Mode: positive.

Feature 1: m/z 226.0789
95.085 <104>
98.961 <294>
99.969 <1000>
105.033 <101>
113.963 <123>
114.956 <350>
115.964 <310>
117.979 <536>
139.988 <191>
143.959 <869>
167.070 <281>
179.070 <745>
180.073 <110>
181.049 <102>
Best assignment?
Composition C11H13O5+; not identified further. The selected precursor is its M+1 isotope peak. Observed at 3.1 min.

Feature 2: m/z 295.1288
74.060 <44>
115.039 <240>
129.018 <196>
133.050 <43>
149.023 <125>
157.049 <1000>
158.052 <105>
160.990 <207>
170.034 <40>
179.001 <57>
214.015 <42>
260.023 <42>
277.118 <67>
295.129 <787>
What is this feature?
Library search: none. Formula candidates: C14H19N2O5+ (score 0.42, explains 60%). By mass alone: 157.049 C7H9O4+, 129.018 C5H5O4+, 115.039 C5H7O3+. Observed at 1.6 min.

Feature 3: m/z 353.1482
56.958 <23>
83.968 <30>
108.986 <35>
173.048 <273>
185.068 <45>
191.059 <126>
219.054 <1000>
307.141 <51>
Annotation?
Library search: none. Formula candidates: C12H25N4O6S+ (score 0.16, explains 74%). Observed at 2.0 min.

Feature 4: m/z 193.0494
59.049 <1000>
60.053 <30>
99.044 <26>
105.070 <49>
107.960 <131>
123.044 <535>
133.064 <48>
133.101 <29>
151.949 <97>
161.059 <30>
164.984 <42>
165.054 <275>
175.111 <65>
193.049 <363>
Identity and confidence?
Composition C10H9O4+; not identified further. Observed at 3.5 min.

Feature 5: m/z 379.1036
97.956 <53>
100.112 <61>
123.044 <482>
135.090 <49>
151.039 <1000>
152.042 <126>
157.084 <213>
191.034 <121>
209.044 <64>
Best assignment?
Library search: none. Formula candidates: C19H15N4O5+ (score 0.29, explains 88%). By mass alone: 123.044 C7H7O2+, 100.112 C6H14N+. Observed at 3.6 min.

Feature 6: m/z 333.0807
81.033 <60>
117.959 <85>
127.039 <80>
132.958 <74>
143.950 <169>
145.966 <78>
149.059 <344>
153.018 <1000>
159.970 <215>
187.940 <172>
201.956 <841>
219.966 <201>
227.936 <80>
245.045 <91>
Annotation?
C13H17O10+; most likely C13H16O10 as [M+H]+. No structure assigned. Some main peaks are unassigned, so the spectrum may be mixed. Observed at 1.8 min.

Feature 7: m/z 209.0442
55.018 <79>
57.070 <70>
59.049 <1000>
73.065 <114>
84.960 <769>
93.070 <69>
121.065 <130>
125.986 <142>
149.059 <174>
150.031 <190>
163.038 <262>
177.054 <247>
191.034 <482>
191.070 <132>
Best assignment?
C10H9O5+; most likely C10H8O5 as [M+H]+. No structure assigned. Observed at 3.4 min.

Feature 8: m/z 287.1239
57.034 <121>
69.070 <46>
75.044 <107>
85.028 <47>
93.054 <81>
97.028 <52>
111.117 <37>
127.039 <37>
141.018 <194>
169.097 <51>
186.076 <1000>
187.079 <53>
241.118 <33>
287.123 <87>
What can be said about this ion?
C12H19N2O6+; most likely C12H18N2O6 as [M+H]+. No structure assigned. Class: Carboxylic acids and derivatives. (p = 0.74). Observed at 1.5 min.
Possible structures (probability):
- O=C(O)C1CCN1CCC(C(=O)O)N1CCC1C(=O)O as [M+H]+ (in silico) (0.10)
- Deoxymugineic acid (DMA), O=C(O)C(O)CCNC(CCN1CCC1C(=O)O)C(=O)O as [M+H-H2O]+ (0.10)
- not listed (0.80)
Peaks:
- 57.034 = C3H5O+
- 69.070 = C5H9+
- 75.044 = C3H7O2+
- 85.028 = C4H5O2+
- 93.054 = C3H9O3+
- 97.028 = C5H5O2+
- 141.018 = C6H5O4+
- 169.097 = C8H13N2O2+
- 186.076 = C8H12NO4+
- 287.123 = C12H19N2O6+ precursor

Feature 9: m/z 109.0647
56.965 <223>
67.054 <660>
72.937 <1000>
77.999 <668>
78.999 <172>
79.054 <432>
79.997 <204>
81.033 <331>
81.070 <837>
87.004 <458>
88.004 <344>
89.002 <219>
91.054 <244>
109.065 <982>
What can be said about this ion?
Tentative composition C7H9O+. The call may need more than this one scan. Observed at 2.5 min.

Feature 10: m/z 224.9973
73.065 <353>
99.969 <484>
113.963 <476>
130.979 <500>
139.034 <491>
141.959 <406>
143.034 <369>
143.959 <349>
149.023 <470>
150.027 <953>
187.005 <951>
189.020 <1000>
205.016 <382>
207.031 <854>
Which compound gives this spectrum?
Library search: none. No confident formula. Neutral losses: HCl to 189.020. Observed at 2.1 min.

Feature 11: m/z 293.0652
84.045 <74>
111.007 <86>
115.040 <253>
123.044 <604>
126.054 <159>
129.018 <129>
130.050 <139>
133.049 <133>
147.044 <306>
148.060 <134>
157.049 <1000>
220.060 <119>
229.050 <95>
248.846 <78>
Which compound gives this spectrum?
C14H13O7+; most likely C14H12O7 as [M+H]+. No structure assigned. (p = 0.85). Observed at 2.1 min.
Peaks:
- 111.007 = C5H3O3+
- 115.040 = C5H7O3+
- 123.044 = C7H7O2+
- 129.018 = C5H5O4+
- 147.044 = C9H7O2+
- 157.049 = C7H9O4+
- 229.050 = C13H9O4+

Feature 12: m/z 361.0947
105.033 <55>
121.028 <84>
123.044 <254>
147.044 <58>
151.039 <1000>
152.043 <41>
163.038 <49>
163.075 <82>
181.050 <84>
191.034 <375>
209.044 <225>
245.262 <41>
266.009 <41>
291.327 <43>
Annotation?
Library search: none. Formula candidates: C15H21O8S+ (score 0.89, explains 85%). Top candidate: [M+H]+ of C15H20O8S. Under C15H21O8S+: fragment formulas: 209.044 C10H9O5+, 191.034 C10H7O4+, 181.050 C9H9O4+, 163.075 C10H11O2+, 163.038 C9H7O3+, 151.039 C8H7O3+, 147.044 C9H7O2+, 123.044 C7H7O2+, 121.028 C7H5O2+, 105.033 C7H5O+. Observed at 3.1 min.

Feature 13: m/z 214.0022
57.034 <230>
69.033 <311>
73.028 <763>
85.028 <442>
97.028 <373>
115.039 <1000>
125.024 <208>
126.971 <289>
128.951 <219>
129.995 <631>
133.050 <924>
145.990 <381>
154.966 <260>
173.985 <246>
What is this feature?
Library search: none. No confident formula. By mass alone: 125.024 C6H5O3+, 97.028 C5H5O2+, 85.028 C4H5O2+, 73.028 C3H5O2+, 69.033 C4H5O+, 57.034 C3H5O+. Observed at 1.5 min.

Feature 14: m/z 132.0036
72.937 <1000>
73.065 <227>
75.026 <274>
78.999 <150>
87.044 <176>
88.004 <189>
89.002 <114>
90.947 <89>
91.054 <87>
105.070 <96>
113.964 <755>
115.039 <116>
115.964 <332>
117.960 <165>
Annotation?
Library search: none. No confident formula. Observed at 2.5 min.

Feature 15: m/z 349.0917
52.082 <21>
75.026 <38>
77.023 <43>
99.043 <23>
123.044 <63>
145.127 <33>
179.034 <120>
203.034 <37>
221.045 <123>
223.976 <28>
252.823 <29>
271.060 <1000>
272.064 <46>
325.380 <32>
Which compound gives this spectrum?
Tentative composition C17H17O8+. (p = 0.64). Observed at 4.2 min.
Peaks:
- 77.023 = C2H5O3+
- 123.044 = C7H7O2+
- 179.034 = C9H7O4+
- 221.045 = C11H9O5+
- 271.060 = C15H11O5+

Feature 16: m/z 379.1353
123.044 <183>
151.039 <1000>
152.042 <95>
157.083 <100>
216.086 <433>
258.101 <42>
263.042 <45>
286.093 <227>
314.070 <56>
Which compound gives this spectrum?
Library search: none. No confident formula. By mass alone: 123.044 C7H7O2+. Observed at 3.1 min.

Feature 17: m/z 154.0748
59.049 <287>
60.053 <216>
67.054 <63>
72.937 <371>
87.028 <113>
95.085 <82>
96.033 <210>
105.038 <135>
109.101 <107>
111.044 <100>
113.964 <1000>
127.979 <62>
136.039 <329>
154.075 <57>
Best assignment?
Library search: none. No confident formula. By mass alone: 111.044 C6H7O2+, 59.049 C3H7O+. Observed at 2.0 min.

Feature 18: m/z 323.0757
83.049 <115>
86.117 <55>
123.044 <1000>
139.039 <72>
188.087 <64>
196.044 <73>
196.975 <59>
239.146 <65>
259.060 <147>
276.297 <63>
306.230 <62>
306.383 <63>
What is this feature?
Tentative composition C15H15O8+. Another ion of the same compound would help confirm this. (p = 0.73). Observed at 4.1 min.
Peaks:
- 83.049 = C5H7O+
- 123.044 = C7H7O2+
- 139.039 = C7H7O3+
- 259.060 = C14H11O5+

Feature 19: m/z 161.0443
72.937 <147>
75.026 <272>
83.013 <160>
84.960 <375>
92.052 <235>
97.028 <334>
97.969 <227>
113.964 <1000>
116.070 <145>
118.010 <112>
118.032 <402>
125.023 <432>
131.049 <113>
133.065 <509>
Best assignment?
Composition C6H9O5+; not identified further. Some main peaks are unassigned, so the spectrum may be mixed. Observed at 1.5 min.

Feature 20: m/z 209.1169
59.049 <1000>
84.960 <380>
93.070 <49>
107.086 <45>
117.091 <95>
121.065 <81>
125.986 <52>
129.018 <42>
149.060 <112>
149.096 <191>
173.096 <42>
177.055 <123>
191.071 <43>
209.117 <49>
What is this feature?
C12H17O3+; most likely C12H16O3 as [M+H]+. No structure assigned. (p = 0.82). Observed at 4.0 min.
Possible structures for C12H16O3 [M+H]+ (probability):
- methyl 2-(4-methoxyphenyl)-2-methylpropanoate, COC(=O)C(C)(C)c1ccc(OC)cc1 (0.06)
- methyl 2-(2-methoxyphenyl)-2-methylpropanoate, COC(=O)C(C)(C)c1ccccc1OC (0.04)
- not listed (0.90)
Peaks:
- 59.049 = C3H7O+
- 93.070 = C7H9+
- 107.086 = C8H11+
- 117.091 = C6H13O2+
- 121.065 = C8H9O+
- 149.060 = C9H9O2+
- 149.096 = C10H13O+
- 173.096 = C12H13O+
- 209.117 = C12H17O3+ precursor

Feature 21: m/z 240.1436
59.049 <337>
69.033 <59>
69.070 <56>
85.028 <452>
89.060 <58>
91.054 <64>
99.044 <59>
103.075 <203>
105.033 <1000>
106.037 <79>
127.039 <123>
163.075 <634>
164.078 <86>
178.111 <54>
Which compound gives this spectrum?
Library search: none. No confident formula. By mass alone: 103.075 C5H11O2+, 89.060 C4H9O2+, 59.049 C3H7O+. Observed at 4.1 min.

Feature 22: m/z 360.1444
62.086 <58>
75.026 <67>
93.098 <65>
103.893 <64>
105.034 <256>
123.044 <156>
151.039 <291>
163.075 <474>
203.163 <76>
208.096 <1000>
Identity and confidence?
C19H22NO6+; most likely C19H21NO6 as [M+H]+. No structure assigned. (p = 0.74). Observed at 4.0 min.
Peaks:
- 105.034 = C7H5O+
- 123.044 = C7H7O2+
- 151.039 = C8H7O3+
- 163.075 = C10H11O2+
- 208.096 = C11H14NO3+

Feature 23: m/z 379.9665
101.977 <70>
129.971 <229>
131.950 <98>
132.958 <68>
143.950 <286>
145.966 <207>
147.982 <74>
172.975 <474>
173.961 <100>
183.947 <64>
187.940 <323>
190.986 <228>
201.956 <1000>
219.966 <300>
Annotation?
Reads as inorganic or metal-containing ion. (p = 0.65). Observed at 1.6 min.

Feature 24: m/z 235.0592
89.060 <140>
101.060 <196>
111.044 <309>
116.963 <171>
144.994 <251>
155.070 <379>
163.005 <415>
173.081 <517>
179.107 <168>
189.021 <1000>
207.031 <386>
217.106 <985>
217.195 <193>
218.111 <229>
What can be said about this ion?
Tentative composition C12H11O5+. Another ion of the same compound would help confirm this. Some main peaks are unassigned, so the spectrum may be mixed. Observed at 3.1 min.

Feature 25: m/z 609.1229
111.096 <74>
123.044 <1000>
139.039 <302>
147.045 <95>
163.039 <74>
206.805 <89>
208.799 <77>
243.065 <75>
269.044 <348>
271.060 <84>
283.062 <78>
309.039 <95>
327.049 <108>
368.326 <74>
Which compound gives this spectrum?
C30H25O14+; most likely C30H24O14 as [M+H]+. No structure assigned. (p = 0.83). Observed at 2.1 min.
Peaks:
- 123.044 = C7H7O2+
- 139.039 = C7H7O3+
- 147.045 = C9H7O2+
- 163.039 = C9H7O3+
- 243.065 = C14H11O4+
- 269.044 = C15H9O5+
- 271.060 = C15H11O5+
- 309.039 = C17H9O6+
- 327.049 = C17H11O7+

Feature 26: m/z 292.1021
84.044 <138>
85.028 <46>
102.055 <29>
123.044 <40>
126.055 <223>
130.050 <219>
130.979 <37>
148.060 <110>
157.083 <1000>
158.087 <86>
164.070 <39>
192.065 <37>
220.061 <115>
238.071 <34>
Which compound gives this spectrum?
C11H18NO8+; most likely C11H17NO8 as [M+H]+. No structure assigned. Some main peaks are unassigned, so the spectrum may be mixed. Observed at 2.0 min.

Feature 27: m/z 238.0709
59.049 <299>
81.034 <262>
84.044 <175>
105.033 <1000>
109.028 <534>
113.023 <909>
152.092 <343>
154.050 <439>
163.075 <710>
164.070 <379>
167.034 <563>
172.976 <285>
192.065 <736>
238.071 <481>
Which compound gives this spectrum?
Tentative composition C11H12NO5+. A better scan would help confirm this. (p = 0.77). Observed at 1.6 min.
Peaks:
- 59.049 = C3H7O+
- 81.034 = C5H5O+
- 84.044 = C4H6NO+
- 105.033 = C7H5O+
- 109.028 = C6H5O2+
- 113.023 = C5H5O3+
- 154.050 = C7H8NO3+
- 163.075 = C10H11O2+
- 164.070 = C9H10NO2+
- 167.034 = C8H7O4+
- 192.065 = C10H10NO3+
- 238.071 = C11H12NO5+ precursor

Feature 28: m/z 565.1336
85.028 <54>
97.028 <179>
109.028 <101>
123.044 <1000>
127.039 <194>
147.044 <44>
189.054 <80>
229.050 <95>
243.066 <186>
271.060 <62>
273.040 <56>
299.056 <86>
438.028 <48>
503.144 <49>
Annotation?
Tentative composition C29H25O12+. (p = 0.81). Observed at 1.9 min.
Peaks:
- 85.028 = C4H5O2+
- 97.028 = C5H5O2+
- 109.028 = C6H5O2+
- 123.044 = C7H7O2+
- 127.039 = C6H7O3+
- 147.044 = C9H7O2+
- 189.054 = C11H9O3+
- 229.050 = C13H9O4+
- 243.066 = C14H11O4+
- 271.060 = C15H11O5+

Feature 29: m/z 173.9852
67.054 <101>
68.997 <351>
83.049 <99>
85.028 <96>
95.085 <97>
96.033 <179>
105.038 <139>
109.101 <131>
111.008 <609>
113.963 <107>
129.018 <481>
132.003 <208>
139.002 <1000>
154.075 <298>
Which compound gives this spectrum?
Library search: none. No confident formula. Neutral losses: C2H4O2 to 113.963. By mass alone: 111.008 C5H3O3+. Observed at 1.9 min.

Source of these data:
Listed for the study as a whole: Aspergillaceae sp., Meruliaceae sp.
Instrument: Q Exactive Plus
Extract: 50/50 methanol/water
Material: unwetted wood shavings
Dataset: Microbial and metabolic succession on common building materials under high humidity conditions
